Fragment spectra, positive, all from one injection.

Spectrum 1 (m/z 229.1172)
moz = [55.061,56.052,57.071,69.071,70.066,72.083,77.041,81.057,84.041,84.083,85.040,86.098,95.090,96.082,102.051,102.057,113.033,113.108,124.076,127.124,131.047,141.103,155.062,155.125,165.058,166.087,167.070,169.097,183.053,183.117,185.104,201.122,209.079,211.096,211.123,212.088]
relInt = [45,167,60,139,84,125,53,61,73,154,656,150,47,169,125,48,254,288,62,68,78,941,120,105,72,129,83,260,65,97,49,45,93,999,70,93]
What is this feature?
Best ion formula, uncertain: C10H17N2O4+. Class: Carboxylic acids and derivatives. Retention time: 3.4 min.
Assigned peaks: 57.071 = C4H9+; 69.071 = C5H9+; 70.066 = C4H8N+; 85.040 = C3H5N2O+; 113.033 = C4H5N2O2+; 113.108 = C6H13N2+; 124.076 = C7H10NO+; 127.124 = C7H15N2+; 141.103 = C7H13N2O+ (C3H4O3 lost); 166.087 = C9H12NO2+ (CH5NO2 lost); 167.070 = C9H11O3+ (CH6N2O lost); 169.097 = C8H13N2O2+ (C2H4O2 lost); 201.122 = C9H17N2O3+ (CO lost)

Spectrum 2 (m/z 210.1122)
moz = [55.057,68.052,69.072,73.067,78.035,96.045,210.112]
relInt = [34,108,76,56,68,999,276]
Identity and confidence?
Likely Tyrosine ethyl ester, CCOC(=O)C(N)Cc1ccc(O)cc1 (C11H15NO3, [M+H]+). A better scan would help confirm this. Retention time: 3.3 min.
Assigned peaks: 96.045 = C5H6NO+; 210.112 = C11H16NO3+ precursor
Chance of each structure for C11H15NO3 [M+H]+: Tyrosine ethyl ester, CCOC(=O)C(N)Cc1ccc(O)cc1 (71%); none of these (29%)

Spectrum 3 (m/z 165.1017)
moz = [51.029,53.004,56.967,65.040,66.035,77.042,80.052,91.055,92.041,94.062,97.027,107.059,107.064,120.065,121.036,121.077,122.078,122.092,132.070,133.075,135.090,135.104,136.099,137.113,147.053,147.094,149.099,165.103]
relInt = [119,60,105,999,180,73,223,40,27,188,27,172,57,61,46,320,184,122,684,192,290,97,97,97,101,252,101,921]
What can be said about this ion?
The ion is C9H13N2O+. Another ion of the same compound would help confirm this. Much of the strong signal is not assigned to this ion. Retention time: 3.3 min.

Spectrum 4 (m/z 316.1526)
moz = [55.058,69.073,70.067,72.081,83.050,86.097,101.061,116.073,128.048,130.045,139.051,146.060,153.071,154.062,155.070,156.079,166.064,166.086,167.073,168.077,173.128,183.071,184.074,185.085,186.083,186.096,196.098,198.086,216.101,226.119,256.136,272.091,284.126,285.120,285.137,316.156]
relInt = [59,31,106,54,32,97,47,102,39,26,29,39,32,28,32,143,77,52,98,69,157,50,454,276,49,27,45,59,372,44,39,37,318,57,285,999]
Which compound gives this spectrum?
Neutral losses: CH4O to 284.126. Low-mass fragments fit 101.061 C5H9O2+, 86.097 C5H12N+, 72.081 C4H10N+. Retention time: 3.4 min.

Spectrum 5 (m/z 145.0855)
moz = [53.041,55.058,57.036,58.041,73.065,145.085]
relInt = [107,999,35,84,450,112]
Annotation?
Best ion formula, uncertain: C7H13O3+. This spectrum alone may not be enough to confirm it. Much of the strong signal is not assigned to this ion. Retention time: 3.3 min.

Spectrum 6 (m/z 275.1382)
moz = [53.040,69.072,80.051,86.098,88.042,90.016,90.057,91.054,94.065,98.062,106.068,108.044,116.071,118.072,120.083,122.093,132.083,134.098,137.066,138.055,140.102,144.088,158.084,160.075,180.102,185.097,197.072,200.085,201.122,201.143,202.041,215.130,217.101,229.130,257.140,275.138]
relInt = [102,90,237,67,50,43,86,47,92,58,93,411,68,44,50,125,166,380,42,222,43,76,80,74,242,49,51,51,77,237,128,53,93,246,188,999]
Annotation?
Ion C15H19N2O3+, likely [M+H]+ of C15H18N2O3; structure open. Retention time: 3.4 min.
Assigned peaks: 80.051 = C5H6N+; 91.054 = C7H7+; 94.065 = C6H8N+; 108.044 = C6H6NO+; 116.071 = C5H10NO2+; 134.098 = C9H12N+; 138.055 = C7H8NO2+; 160.075 = C10H10NO+; 180.102 = C10H14NO2+ (C5H5NO lost); 185.097 = C13H13O+ (C2H6N2O2 lost); 197.072 = C12H9N2O+ (C3H10O2 lost); 275.138 = C15H19N2O3+ precursor

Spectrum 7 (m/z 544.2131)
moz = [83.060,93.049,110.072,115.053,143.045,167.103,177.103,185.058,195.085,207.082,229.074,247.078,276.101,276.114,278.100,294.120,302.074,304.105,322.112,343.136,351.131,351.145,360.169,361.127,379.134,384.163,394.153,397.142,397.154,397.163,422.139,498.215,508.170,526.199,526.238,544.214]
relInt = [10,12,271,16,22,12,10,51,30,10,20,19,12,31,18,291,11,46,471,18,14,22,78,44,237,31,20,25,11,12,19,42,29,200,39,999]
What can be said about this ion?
Ion C24H30N7O8+, likely [M+H]+ of C24H29N7O8; structure open. Retention time: 3.4 min.
Assigned peaks: 110.072 = C5H8N3+; 143.045 = C5H7N2O3+; 185.058 = C8H5N6+; 247.078 = C6H11N6O5+; 304.105 = C13H14N5O4+; 379.134 = C15H19N6O6+; 394.153 = C20H20N5O4+; 544.214 = C24H30N7O8+ precursor

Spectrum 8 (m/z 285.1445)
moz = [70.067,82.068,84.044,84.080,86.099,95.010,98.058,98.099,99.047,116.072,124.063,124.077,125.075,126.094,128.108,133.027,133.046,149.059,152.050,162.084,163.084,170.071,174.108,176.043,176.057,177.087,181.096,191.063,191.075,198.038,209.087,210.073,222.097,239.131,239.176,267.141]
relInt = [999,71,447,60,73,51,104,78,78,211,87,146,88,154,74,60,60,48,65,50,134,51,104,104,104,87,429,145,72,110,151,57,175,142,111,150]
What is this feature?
Low-mass fragments fit 128.108 C7H14NO+, 124.077 C7H10NO+, 116.072 C5H10NO2+, 84.080 C5H10N+. Retention time: 3.3 min.

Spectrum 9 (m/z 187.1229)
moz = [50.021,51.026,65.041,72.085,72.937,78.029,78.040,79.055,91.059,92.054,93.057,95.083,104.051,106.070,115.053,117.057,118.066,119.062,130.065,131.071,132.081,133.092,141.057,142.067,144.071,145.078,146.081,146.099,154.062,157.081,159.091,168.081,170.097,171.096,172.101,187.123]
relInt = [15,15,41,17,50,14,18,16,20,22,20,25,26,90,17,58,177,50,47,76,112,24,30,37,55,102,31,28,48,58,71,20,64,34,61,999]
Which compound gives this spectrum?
Ion C12H15N2+, likely [M+H]+ of C12H14N2; structure open. Retention time: 3.3 min.

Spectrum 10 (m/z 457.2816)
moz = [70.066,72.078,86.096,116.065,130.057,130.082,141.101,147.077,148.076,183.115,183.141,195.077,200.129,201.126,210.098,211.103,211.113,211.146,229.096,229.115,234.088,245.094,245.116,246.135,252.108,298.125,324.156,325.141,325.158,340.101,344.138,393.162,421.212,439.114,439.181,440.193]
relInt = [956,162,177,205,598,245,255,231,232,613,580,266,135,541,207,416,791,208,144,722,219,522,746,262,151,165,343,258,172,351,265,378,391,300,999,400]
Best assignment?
Low-mass fragments fit 86.096 C5H12N+, 70.066 C4H8N+. Often a marker: 86.096 (leucine or isoleucine immonium), 70.066 (proline immonium); isomers are possible. Retention time: 3.3 min.

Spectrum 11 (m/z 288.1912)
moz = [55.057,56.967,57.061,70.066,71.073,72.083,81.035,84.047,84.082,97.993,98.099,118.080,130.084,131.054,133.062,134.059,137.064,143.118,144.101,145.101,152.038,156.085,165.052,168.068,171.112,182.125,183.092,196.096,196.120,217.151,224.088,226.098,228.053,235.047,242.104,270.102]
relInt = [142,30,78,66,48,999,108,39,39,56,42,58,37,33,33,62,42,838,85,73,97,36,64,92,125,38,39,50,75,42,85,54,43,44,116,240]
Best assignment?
Ion C13H26N3O4+, likely [M+H]+ of C13H25N3O4; structure open. Much of the strong signal is not assigned to this ion. Retention time: 3.3 min.

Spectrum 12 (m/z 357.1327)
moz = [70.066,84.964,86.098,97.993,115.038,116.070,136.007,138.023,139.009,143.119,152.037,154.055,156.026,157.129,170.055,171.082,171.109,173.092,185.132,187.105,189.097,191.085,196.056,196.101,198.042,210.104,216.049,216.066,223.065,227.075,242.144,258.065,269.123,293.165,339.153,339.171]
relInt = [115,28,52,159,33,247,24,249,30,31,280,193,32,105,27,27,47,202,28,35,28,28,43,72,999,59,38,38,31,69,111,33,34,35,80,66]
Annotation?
Neutral losses: C8H13NO5 to 154.055. Low-mass fragments fit 116.070 C5H10NO2+, 86.098 C5H12N+, 70.066 C4H8N+. Candidate ion formulas, none certain: C12H25N2O8S+, score 0.11. Retention time: 3.3 min.

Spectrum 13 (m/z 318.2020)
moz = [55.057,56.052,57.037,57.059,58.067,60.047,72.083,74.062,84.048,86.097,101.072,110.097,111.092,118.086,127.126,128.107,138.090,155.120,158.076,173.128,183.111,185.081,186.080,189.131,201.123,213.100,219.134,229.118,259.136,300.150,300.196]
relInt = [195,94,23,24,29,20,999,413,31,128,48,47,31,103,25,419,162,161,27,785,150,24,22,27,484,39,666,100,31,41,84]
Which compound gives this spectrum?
Ion C14H28N3O5+, likely [M+H]+ of C14H27N3O5; structure open. Retention time: 3.3 min.
Assigned peaks: 86.097 = C5H12N+; 101.072 = C4H9N2O+; 110.097 = C7H12N+; 118.086 = C5H12NO2+; 128.107 = C7H14NO+; 138.090 = C8H12NO+; 173.128 = C8H17N2O2+; 201.123 = C9H17N2O3+; 219.134 = C9H19N2O4+ (C5H9NO lost); 229.118 = C10H17N2O4+ (C4H11NO lost)
Chance of each structure for C14H27N3O5 [M+H]+: Val-Thr-Val, CC(C)C(N)C(=O)NC(C(=O)NC(C(=O)O)C(C)C)C(C)O (49%); none of these (51%)

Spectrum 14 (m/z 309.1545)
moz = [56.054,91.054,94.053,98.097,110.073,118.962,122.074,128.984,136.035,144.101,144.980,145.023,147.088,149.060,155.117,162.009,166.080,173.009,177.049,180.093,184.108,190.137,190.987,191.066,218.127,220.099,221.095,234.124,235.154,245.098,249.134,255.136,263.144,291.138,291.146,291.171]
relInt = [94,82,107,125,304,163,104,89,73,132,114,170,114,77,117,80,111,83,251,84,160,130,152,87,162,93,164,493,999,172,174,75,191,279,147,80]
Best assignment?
Neutral losses: H2O to 291.146, C2H4O2 to 249.134, C2H2O3 to 235.154, C2H5NO2 to 234.124. Low-mass fragments fit 98.097 C6H12N+, 91.054 C7H7+. Candidate ion formulas, none certain: C14H21N4O4+, score 0.18. Retention time: 3.3 min.

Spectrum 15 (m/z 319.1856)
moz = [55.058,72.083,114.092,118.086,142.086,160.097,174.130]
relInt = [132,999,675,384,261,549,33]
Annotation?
The ion is C14H27N2O6+. Retention time: 3.3 min.
Assigned peaks: 114.092 = C6H12NO+; 118.086 = C5H12NO2+; 142.086 = C7H12NO2+; 160.097 = C7H14NO3+

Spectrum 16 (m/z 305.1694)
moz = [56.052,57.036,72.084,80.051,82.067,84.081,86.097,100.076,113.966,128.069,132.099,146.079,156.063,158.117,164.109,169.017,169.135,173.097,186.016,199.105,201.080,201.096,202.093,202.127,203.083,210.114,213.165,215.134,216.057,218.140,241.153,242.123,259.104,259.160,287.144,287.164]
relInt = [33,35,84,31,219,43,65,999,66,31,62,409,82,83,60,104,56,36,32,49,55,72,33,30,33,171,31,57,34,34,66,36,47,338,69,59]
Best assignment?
Low-mass fragments fit 169.135 C9H17N2O+, 86.097 C5H12N+. Retention time: 3.4 min.

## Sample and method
Source given for the study: vinegar
MS platform: Agilent 5977B,  TripleTOF5600
Material: commercial vinegar
Title: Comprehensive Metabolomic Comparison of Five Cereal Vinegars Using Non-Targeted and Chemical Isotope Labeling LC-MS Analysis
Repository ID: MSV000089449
